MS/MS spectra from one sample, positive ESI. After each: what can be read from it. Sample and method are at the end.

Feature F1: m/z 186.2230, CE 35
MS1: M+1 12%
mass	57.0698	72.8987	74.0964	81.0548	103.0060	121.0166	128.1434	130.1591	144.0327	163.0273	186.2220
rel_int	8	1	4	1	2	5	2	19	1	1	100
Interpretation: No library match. Formula: undetermined. Small ions: 130.1591 C8H20N+, 128.1434 C8H18N+, 74.0964 C4H12N+, 57.0698 C4H9+. Eluted at 587 s.

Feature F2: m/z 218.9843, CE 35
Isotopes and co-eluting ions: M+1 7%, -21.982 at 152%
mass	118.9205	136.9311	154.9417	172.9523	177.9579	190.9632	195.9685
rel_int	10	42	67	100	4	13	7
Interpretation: Reads as inorganic or metal-containing ion. Estimated probability 0.80. Eluted at 670 s.

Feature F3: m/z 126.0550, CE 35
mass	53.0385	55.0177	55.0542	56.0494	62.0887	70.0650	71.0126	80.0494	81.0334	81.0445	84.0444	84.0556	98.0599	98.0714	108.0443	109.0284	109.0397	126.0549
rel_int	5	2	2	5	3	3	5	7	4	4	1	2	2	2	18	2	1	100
assignment	C4H5+ (loss of C2H3NO2)	C3H3O+ (loss of C3H5NO)	C4H7+ (loss of C2HNO2)	C3H6N+ (loss of C3H2O2)	-	C4H8N+ (loss of C2O2)	C3H3O2+ (loss of C3H5N)	C5H6N+ (loss of CH2O2)	C5H5O+ (loss of CH3NO)	-	C4H6NO+ (loss of C2H2O)	-	C5H8NO+ (loss of CO)	-	C6H6NO+ (loss of H2O)	C6H5O2+ (loss of NH3)	-	C6H8NO2+ precursor
Interpretation: C6H8NO2+; most likely C6H7NO2 as [M+H]+. No structure assigned. Estimated probability 0.90. The spectrum may be mixed. Eluted at 688 s.
Chance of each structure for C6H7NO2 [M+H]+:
- 0.13 4-Aminocatechol, Nc1ccc(O)c(O)c1
- 0.03 3-aminobenzene-1,2-diol, Nc1cccc(O)c1O
- 0.03 4-aminobenzene-1,3-diol, Nc1ccc(O)cc1O
- 0.81 other

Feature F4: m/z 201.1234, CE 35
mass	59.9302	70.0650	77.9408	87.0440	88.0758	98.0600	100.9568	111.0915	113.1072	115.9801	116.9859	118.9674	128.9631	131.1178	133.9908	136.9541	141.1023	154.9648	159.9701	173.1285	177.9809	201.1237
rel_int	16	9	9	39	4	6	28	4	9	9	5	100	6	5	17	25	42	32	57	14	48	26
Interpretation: Best ion formula, uncertain: C9H17N2O3+. Some main peaks are unassigned, so the spectrum may be mixed. The spectrum may be mixed. Eluted at 689 s.

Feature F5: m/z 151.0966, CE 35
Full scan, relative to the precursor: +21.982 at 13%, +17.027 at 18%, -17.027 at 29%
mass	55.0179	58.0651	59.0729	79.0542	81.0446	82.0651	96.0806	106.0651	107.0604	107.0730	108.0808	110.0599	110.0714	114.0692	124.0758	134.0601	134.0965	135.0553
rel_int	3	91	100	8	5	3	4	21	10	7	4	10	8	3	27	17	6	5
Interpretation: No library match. Formula: undetermined. Small ions: 110.0714 C5H8N3+, 107.0604 C6H7N2+, 106.0651 C7H8N+, 58.0651 C3H8N+. Eluted at 690 s.

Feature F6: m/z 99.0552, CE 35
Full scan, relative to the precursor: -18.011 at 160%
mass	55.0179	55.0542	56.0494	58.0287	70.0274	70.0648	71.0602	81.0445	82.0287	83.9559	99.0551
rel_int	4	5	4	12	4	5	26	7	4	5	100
assignment	C3H3O+ (loss of CH4N2)	-	C3H6N+ (loss of HNCO)	C2H4NO+ (loss of C2H3N)	-	-	C3H7N2+ (loss of CO)	C4H5N2+ (loss of H2O)	C4H4NO+ (loss of NH3)	-	C4H7N2O+ precursor
Interpretation: Ion formula C4H7N2O+; adduct and structure open. This scan alone may not settle the call. Estimated probability 0.98. Eluted at 772 s.

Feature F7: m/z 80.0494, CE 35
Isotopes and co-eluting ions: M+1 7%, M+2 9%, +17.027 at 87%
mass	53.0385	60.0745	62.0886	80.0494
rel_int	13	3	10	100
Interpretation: Ion formula C5H6N+; adduct and structure open. Possibly formed in the source. Eluted at 776 s.

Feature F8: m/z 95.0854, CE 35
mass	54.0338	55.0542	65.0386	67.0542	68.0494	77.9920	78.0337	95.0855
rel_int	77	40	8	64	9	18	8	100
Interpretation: Ion formula C7H11+; adduct and structure open. Possibly formed in the source. The spectrum may be mixed. Eluted at 782 s.

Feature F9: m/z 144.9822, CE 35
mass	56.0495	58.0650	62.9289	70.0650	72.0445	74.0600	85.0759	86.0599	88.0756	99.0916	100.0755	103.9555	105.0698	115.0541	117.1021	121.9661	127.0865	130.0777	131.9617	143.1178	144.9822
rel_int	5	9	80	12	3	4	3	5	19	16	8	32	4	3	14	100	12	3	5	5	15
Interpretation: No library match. Formula: undetermined. The spectrum may be mixed. Eluted at 791 s.

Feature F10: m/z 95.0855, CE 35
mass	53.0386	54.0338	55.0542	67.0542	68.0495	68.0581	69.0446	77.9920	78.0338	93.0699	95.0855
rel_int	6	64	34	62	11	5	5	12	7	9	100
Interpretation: Ion formula C7H11+; adduct and structure open. Possibly formed in the source. The spectrum may be mixed. Eluted at 814 s.

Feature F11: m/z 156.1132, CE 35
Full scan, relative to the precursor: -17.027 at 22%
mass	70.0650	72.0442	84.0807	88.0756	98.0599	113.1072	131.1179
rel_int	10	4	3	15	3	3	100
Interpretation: Ion formula C7H14N3O+; adduct and structure open. Another ion of the same compound would help confirm this. Some main peaks are unassigned, so the spectrum may be mixed. Eluted at 827 s.

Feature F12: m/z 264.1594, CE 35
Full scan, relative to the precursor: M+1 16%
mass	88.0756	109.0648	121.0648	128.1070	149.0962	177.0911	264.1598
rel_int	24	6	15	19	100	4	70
assignment	C4H10NO+	C7H9O+	C8H9O+	C7H14NO+	C10H13O+	C11H13O2+ (loss of C4H9NO)	C15H22NO3+ precursor
Interpretation: [M+H]+ of C15H21NO3; a weak lead is 1-(4-methoxyphenyl)-2-methyl-2-morpholin-4-ylpropan-1-one, COc1ccc(C(=O)C(C)(C)N2CCOCC2)cc1 or something close to it. Likely class: Organooxygen compounds. Estimated probability 0.52. Eluted at 852 s.
Chance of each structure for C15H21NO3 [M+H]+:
- 0.31 1-(4-methoxyphenyl)-2-methyl-2-morpholin-4-ylpropan-1-one, COc1ccc(C(=O)C(C)(C)N2CCOCC2)cc1
- 0.26 1-(3-methoxyphenyl)-2-methyl-2-morpholin-4-ylpropan-1-one, COc1cccc(C(=O)C(C)(C)N2CCOCC2)c1
- 0.43 other

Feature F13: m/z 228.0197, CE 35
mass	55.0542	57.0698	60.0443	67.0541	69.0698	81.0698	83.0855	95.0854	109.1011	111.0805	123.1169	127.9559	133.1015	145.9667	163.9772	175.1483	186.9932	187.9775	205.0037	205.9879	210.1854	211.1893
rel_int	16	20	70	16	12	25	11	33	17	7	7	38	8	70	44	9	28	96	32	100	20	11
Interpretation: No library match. Formula: undetermined. The spectrum may be mixed. Eluted at 877 s.

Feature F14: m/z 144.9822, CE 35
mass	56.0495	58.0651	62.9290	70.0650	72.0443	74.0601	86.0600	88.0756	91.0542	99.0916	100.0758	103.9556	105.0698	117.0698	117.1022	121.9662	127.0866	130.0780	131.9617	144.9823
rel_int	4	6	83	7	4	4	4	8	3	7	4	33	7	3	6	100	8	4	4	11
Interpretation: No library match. Formula: undetermined. Eluted at 887 s.

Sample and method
Sample origin: Homo sapiens
Acquired on: Thermo Orbitrap Fusion Lumos Tribrid
Study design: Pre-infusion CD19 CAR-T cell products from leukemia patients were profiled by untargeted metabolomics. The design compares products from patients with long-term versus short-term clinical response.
Sample metadata: method: HILIC positive mode; clinical group: leukemia; material: pre-infusion CD19 CAR-T cells; outcome: Short term responders; sample source: CAR-T cells
Project: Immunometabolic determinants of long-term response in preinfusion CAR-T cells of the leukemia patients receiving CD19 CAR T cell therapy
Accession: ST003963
